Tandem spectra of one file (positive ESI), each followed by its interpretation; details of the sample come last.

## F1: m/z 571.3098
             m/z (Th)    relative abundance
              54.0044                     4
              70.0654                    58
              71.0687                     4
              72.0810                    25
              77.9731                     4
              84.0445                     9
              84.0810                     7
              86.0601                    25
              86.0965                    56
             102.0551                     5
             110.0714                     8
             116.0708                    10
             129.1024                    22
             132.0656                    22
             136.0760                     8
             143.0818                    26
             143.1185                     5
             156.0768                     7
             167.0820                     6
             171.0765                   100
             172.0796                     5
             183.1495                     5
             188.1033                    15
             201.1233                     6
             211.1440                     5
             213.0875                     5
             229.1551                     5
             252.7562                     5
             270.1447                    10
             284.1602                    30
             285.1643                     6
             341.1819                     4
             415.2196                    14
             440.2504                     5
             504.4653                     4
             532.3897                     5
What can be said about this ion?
Tentative composition C25H43N6O9+. Another ion of the same compound would help confirm this. It comes off at 2.5 min.
Fragment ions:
  440.2504: C20H34N5O6+ (loss of C5H9NO3)
  415.2196: C18H31N4O7+ (loss of C7H12N2O2)
  284.1602: C13H22N3O4+
  270.1447: C12H20N3O4+
  229.1551: C11H21N2O3+
  211.1440: C11H19N2O2+
  201.1233: C9H17N2O3+
  188.1033: C7H14N3O3+
  183.1495: C10H19N2O+
  171.0765: C7H11N2O3+
  167.0820: C8H11N2O2+
  156.0768: C6H10N3O2+
  143.1185: C7H15N2O+
  143.0818: C6H11N2O2+
  136.0760: C8H10NO+
  132.0656: C5H10NO3+
  129.1024: C6H13N2O+
  116.0708: C5H10NO2+
  110.0714: C5H8N3+
  102.0551: C4H8NO2+
  86.0965: C5H12N+
  86.0601: C4H8NO+
  84.0810: C5H10N+
  84.0445: C4H6NO+
  72.0810: C4H10N+
  70.0654: C4H8N+

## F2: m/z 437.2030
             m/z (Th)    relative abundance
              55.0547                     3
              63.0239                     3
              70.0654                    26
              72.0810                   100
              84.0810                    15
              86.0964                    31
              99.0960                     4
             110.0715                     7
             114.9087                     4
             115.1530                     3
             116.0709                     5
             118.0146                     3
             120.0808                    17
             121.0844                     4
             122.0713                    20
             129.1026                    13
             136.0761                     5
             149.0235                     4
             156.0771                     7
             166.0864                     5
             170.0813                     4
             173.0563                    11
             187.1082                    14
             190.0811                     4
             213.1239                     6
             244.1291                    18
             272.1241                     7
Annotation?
Tentative composition C18H30N4NaO7+. Another ion of the same compound would help confirm this. It comes off at 2.5 min.
Fragment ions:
  272.1241: C11H18N3O5+ (loss of C7H12NNaO2)
  244.1291: C10H18N3O4+ (loss of C8H12NNaO3)
  213.1239: C10H17N2O3+
  187.1082: C8H15N2O3+
  173.0563: C6H9N2O4+
  170.0813: C8H12NO3+
  166.0864: C9H12NO2+
  156.0771: C6H10N3O2+
  149.0235: C8H5O3+
  136.0761: C8H10NO+
  129.1026: C6H13N2O+
  122.0713: C6H8N3+
  120.0808: C8H10N+
  116.0709: C5H10NO2+
  110.0715: C5H8N3+
  86.0964: C5H12N+
  84.0810: C5H10N+
  72.0810: C4H10N+
  70.0654: C4H8N+

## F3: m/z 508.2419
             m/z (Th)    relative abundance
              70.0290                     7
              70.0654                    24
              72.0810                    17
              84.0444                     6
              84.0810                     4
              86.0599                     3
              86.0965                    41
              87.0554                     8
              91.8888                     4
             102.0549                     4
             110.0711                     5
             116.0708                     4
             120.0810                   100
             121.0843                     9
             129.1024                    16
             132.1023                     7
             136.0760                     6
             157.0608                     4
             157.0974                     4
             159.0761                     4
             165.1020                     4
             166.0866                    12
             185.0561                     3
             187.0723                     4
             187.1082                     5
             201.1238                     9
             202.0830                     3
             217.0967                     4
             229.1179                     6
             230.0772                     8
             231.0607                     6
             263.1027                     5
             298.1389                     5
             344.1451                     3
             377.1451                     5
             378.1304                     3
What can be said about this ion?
Low-mass fragments fit 136.0760 C8H10NO+, 132.1023 C6H14NO2+, 129.1024 C6H13N2O+, 120.0810 C8H10N+, 87.0554 C3H7N2O+, 86.0965 C5H12N+, 84.0444 C4H6NO+, 72.0810 C4H10N+, 70.0654 C4H8N+, 70.0290 C3H4NO+. Possible markers: 120.0810 (phenylalanine immonium), 86.0965 (leucine or isoleucine immonium), 70.0654 (proline immonium). It comes off at 2.5 min.

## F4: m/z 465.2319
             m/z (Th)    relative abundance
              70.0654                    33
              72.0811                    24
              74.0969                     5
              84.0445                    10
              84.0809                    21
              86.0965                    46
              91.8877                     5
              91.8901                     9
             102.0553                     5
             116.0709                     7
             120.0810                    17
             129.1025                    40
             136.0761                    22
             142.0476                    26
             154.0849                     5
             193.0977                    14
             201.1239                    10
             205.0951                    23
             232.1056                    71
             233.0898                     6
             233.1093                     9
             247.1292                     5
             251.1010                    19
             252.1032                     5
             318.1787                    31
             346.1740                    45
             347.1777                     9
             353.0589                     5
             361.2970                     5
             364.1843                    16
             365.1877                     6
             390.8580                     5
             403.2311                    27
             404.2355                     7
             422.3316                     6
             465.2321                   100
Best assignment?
Tentative composition C20H34N4NaO7+. Another ion of the same compound would help confirm this. It comes off at 2.5 min.
Fragment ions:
  465.2321: C20H34N4NaO7+ (precursor)
  403.2311: C19H32N4NaO4+ (loss of CH2O3)
  364.1843: C16H27N3NaO5+ (loss of C4H7NO2)
  346.1740: C16H25N3NaO4+ (loss of C4H9NO3)
  318.1787: C15H25N3NaO3+ (loss of C5H9NO4)
  251.1010: C10H16N2NaO4+
  247.1292: C10H19N2O5+
  233.0898: C10H14N2NaO3+
  232.1056: C10H15N3NaO2+
  205.0951: C9H14N2NaO2+
  201.1239: C9H17N2O3+
  193.0977: C10H13N2O2+
  142.0476: C4H9NNaO3+
  136.0761: C8H10NO+
  129.1025: C6H13N2O+
  120.0810: C8H10N+
  116.0709: C5H10NO2+
  102.0553: C4H8NO2+
  86.0965: C5H12N+
  84.0809: C5H10N+
  84.0445: C4H6NO+
  74.0969: C4H12N+
  72.0811: C4H10N+
  70.0654: C4H8N+

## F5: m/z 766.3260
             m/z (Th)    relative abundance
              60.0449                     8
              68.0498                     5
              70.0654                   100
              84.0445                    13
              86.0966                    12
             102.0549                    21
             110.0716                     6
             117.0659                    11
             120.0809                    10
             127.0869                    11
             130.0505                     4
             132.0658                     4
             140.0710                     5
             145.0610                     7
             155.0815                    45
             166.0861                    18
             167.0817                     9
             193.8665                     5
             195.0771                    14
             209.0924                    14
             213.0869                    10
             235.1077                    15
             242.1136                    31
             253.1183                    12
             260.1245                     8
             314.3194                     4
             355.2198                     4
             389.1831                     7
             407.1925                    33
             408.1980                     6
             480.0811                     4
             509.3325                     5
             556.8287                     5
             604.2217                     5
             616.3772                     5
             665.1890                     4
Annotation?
Low-mass fragments fit 167.0817 C8H11N2O2+, 155.0815 C7H11N2O2+, 145.0610 C5H9N2O3+, 140.0710 C7H10NO2+, 127.0869 C6H11N2O+, 120.0809 C8H10N+, 117.0659 C4H9N2O2+, 102.0549 C4H8NO2+, 86.0966 C5H12N+, 84.0445 C4H6NO+, 70.0654 C4H8N+, 60.0449 C2H6NO+. Possible markers: 70.0654 (proline immonium). It comes off at 2.4 min.

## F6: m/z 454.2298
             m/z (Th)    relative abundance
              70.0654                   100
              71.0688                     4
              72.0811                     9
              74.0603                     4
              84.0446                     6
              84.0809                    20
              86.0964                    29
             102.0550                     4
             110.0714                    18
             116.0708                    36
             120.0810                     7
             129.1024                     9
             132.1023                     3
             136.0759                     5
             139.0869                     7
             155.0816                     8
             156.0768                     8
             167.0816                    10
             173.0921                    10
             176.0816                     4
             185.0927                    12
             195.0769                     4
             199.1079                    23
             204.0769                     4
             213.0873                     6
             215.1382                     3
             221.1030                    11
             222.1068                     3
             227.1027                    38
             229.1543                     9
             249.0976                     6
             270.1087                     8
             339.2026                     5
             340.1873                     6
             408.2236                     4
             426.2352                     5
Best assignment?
Tentative composition C20H32N5O7+. It comes off at 2.4 min.
Fragment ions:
  426.2352: C19H32N5O6+ (loss of CO)
  340.1873: C16H26N3O5+ (loss of C4H6N2O2)
  339.2026: C16H27N4O4+ (loss of C4H5NO3)
  270.1087: C11H16N3O5+ (loss of C9H16N2O2)
  229.1543: C11H21N2O3+
  227.1027: C10H15N2O4+
  213.0873: C9H13N2O4+
  204.0769: C10H10N3O2+
  199.1079: C9H15N2O3+
  185.0927: C8H13N2O3+
  176.0816: C9H10N3O+
  173.0921: C7H13N2O3+
  167.0816: C8H11N2O2+
  156.0768: C6H10N3O2+
  155.0816: C7H11N2O2+
  139.0869: C7H11N2O+
  136.0759: C8H10NO+
  129.1024: C6H13N2O+
  120.0810: C8H10N+
  116.0708: C5H10NO2+
  110.0714: C5H8N3+
  86.0964: C5H12N+
  84.0809: C5H10N+
  84.0446: C4H6NO+
  74.0603: C3H8NO+
  72.0811: C4H10N+
  70.0654: C4H8N+

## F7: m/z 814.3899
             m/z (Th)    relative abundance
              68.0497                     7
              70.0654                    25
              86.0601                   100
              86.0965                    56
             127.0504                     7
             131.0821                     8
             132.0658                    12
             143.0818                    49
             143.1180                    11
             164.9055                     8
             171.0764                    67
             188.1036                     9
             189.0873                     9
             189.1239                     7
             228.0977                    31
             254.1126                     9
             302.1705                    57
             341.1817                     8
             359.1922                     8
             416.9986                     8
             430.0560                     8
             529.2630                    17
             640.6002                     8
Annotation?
Low-mass fragments fit 171.0764 C7H11N2O3+, 143.1180 C7H15N2O+, 143.0818 C6H11N2O2+, 132.0658 C5H10NO3+, 127.0504 C5H7N2O2+, 86.0965 C5H12N+, 86.0601 C4H8NO+, 70.0654 C4H8N+, 68.0497 C4H6N+. Possible markers: 86.0965 (leucine or isoleucine immonium), 70.0654 (proline immonium). It comes off at 2.5 min.

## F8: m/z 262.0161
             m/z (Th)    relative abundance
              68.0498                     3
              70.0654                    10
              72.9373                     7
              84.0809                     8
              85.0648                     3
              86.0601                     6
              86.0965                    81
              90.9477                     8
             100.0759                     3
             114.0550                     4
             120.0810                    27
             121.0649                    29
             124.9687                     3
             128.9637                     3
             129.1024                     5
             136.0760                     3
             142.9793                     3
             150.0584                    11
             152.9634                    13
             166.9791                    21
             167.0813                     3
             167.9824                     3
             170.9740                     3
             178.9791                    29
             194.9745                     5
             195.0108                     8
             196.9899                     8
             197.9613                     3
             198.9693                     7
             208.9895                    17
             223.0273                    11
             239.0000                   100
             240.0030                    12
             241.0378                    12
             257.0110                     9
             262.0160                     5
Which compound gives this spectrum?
Likely iron adduct ion: FeC11H12NO3+. It comes off at 2.5 min.

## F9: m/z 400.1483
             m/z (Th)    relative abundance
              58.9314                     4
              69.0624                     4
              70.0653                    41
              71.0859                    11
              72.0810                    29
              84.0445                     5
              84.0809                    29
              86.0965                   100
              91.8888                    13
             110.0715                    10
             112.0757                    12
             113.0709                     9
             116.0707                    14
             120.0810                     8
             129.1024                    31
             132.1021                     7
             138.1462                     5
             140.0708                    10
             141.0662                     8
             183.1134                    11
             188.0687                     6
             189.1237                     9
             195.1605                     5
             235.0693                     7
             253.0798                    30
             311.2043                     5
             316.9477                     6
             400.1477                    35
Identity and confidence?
C18H23N3NaO6+; most likely C18H23N3O6 as [M+Na]+. No structure assigned. Another ion of the same compound would help confirm this. It comes off at 2.5 min.
Fragment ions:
  400.1477: C18H23N3NaO6+ (precursor)
  253.0798: C9H14N2NaO5+ (loss of C9H9NO)
  235.0693: C9H12N2NaO4+ (loss of C9H11NO2)
  189.1237: C8H17N2O3+
  188.0687: C9H11NNaO2+
  183.1134: C9H15N2O2+
  141.0662: C6H9N2O2+
  140.0708: C7H10NO2+
  132.1021: C6H14NO2+
  129.1024: C6H13N2O+
  120.0810: C8H10N+
  116.0707: C5H10NO2+
  113.0709: C5H9N2O+
  112.0757: C6H10NO+
  110.0715: C5H8N3+
  86.0965: C5H12N+
  84.0809: C5H10N+
  84.0445: C4H6NO+
  72.0810: C4H10N+
  71.0859: C5H11+
  70.0653: C4H8N+

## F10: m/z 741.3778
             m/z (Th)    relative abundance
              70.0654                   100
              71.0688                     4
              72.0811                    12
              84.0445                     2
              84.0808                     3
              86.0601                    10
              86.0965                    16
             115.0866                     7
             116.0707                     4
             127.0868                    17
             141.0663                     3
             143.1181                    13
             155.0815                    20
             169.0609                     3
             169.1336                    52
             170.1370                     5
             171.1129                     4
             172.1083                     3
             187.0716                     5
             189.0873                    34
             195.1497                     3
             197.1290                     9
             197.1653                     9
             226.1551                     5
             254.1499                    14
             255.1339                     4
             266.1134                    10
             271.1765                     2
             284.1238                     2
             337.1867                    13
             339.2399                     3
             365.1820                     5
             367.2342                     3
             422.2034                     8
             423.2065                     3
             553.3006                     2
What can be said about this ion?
Candidate ion formulas, none certain: C31H57N4O16+, score 0.08. Low-mass fragments fit 169.1336 C9H17N2O+, 155.0815 C7H11N2O2+, 143.1181 C7H15N2O+, 127.0868 C6H11N2O+, 115.0866 C5H11N2O+, 86.0965 C5H12N+, 86.0601 C4H8NO+, 72.0811 C4H10N+, 70.0654 C4H8N+. Possible markers: 86.0965 (leucine or isoleucine immonium), 70.0654 (proline immonium). It comes off at 2.4 min.

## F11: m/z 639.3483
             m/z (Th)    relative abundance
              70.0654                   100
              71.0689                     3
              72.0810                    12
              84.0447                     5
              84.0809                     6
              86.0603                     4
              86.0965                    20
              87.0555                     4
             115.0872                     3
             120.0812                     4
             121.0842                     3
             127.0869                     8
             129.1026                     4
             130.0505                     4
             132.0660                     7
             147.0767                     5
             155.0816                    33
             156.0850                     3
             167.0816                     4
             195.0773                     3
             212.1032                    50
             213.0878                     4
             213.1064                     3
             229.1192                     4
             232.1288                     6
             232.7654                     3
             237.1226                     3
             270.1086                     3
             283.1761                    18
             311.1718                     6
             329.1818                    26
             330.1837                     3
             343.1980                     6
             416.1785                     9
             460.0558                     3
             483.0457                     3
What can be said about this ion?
Low-mass fragments fit 155.0816 C7H11N2O2+, 147.0767 C5H11N2O3+, 132.0660 C5H10NO3+, 127.0869 C6H11N2O+, 86.0965 C5H12N+, 84.0809 C5H10N+, 72.0810 C4H10N+, 70.0654 C4H8N+. Possible markers: 86.0965 (leucine or isoleucine immonium), 70.0654 (proline immonium). It comes off at 2.4 min.

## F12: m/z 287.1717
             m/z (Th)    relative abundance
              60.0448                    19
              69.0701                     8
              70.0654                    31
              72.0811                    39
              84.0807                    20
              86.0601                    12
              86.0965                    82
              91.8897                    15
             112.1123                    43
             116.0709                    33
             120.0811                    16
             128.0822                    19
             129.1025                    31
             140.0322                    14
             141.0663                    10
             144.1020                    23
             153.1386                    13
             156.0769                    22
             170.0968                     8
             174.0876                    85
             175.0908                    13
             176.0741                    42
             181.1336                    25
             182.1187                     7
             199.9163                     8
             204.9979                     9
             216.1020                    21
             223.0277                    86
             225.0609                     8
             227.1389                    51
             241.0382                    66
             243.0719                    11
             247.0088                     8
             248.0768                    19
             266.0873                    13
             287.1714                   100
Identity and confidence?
Tentative composition C12H23N4O4+. A better scan would help confirm this. It comes off at 2.5 min.
Fragment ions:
  287.1714: C12H23N4O4+ (precursor)
  227.1389: C11H19N2O3+ (loss of CH4N2O)
  181.1336: C10H17N2O+ (loss of C2H6N2O3)
  174.0876: C6H12N3O3+ (loss of C6H11NO)
  156.0769: C6H10N3O2+ (loss of C6H13NO2)
  153.1386: C9H17N2+ (loss of C3H6N2O4)
  144.1020: C7H14NO2+ (loss of C5H9N3O2)
  141.0663: C6H9N2O2+ (loss of C6H14N2O2)
  140.0322: C4H4N4O2+•
  129.1025: C6H13N2O+ (loss of C6H10N2O3)
  128.0822: C5H10N3O+ (loss of C7H13NO3)
  120.0811: C8H10N+ (loss of C4H13N3O4)
  116.0709: C5H10NO2+ (loss of C7H13N3O2)
  112.1123: C7H14N+ (loss of C5H9N3O4)
  86.0965: C5H12N+
  86.0601: C4H8NO+
  84.0807: C5H10N+
  72.0811: C4H10N+
  70.0654: C4H8N+
  69.0701: C5H9+
  60.0448: C2H6NO+

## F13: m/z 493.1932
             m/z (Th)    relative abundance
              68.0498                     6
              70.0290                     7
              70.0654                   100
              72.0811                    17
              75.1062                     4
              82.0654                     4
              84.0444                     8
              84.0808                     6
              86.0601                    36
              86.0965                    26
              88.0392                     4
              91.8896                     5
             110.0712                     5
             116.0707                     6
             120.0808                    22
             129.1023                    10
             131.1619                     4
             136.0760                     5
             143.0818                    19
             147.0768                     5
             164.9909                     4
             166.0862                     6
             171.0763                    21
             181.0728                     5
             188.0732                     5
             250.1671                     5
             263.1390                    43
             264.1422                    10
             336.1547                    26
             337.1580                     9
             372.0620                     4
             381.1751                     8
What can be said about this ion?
Candidate ion formulas, none certain: C22H29N4O9+, score 0.11. Low-mass fragments fit 171.0763 C7H11N2O3+, 143.0818 C6H11N2O2+, 129.1023 C6H13N2O+, 120.0808 C8H10N+, 116.0707 C5H10NO2+, 86.0965 C5H12N+, 86.0601 C4H8NO+, 84.0808 C5H10N+, 84.0444 C4H6NO+, 72.0811 C4H10N+, 70.0654 C4H8N+, 70.0290 C3H4NO+, 68.0498 C4H6N+. Possible markers: 120.0808 (phenylalanine immonium), 86.0965 (leucine or isoleucine immonium), 70.0654 (proline immonium). It comes off at 2.5 min.

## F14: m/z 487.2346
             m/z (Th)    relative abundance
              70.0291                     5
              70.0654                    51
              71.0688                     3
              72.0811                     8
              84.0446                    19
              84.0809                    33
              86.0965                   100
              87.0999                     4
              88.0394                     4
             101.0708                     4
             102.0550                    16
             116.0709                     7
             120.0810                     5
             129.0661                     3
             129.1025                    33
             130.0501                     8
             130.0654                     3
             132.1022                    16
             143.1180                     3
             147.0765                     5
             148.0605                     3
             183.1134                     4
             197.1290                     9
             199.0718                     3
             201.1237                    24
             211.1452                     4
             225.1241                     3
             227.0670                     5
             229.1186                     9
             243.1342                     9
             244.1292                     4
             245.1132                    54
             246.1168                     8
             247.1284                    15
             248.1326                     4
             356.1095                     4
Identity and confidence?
Low-mass fragments fit 147.0765 C5H11N2O3+, 132.1022 C6H14NO2+, 130.0501 C5H8NO3+, 129.1025 C6H13N2O+, 116.0709 C5H10NO2+, 102.0550 C4H8NO2+, 86.0965 C5H12N+, 84.0809 C5H10N+, 84.0446 C4H6NO+, 72.0811 C4H10N+, 70.0654 C4H8N+, 70.0291 C3H4NO+. Possible markers: 86.0965 (leucine or isoleucine immonium), 84.0809 (lysine or pipecolate immonium), 84.0446 (glutamate or glutamine fragment). It comes off at 2.4 min.

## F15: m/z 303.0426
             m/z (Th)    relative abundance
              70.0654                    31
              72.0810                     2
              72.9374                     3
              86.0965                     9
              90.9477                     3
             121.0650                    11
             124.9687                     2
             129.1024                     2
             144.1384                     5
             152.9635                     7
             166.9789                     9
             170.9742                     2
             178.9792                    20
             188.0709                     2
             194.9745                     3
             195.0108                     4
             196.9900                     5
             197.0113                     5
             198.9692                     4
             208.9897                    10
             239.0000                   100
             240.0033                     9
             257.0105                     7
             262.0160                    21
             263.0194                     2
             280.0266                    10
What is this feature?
Likely iron adduct ion: FeC13H15N2O3+. It comes off at 2.5 min.

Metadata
Organism: Clostridium sporogenes
Instrument: Q Exactive
Preparation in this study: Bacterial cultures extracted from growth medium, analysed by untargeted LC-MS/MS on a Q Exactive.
Sample metadata: time: 72 h; material: bacterial culture; treatment: no bile acids (control); strain: G000007625 | Clostridium sporogenes ATCC 15579
Dataset: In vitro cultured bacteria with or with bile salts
